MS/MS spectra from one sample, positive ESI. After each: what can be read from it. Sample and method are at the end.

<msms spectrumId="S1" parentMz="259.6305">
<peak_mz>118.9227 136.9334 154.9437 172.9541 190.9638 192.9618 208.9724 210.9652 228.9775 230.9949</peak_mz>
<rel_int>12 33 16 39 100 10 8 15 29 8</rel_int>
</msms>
Reads as inorganic or metal-containing ion. Confidence 0.80. RT 402 s.

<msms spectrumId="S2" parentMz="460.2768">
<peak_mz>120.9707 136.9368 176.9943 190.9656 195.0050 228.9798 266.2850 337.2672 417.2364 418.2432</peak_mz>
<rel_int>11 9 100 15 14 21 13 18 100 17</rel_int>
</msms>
The ion is C21H44NNaO6P+. A better scan would help confirm this. RT 402 s.

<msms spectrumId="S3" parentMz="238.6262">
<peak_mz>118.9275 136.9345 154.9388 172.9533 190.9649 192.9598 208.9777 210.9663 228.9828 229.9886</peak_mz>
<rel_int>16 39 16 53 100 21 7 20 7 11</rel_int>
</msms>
Reads as inorganic or metal-containing ion. Confidence 0.80. RT 403 s.

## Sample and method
Sample origin: Mus musculus
MS platform: maXis 4G
Study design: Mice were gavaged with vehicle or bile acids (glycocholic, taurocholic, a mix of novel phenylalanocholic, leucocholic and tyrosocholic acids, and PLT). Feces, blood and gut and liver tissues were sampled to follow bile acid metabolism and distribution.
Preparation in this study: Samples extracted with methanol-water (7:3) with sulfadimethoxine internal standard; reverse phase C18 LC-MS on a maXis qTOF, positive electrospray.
Run details: treatment: PLT bile acid gavage; material: colon; extract: methanol-water (7:3)
Data set: Bile acids gavage experiment
Repository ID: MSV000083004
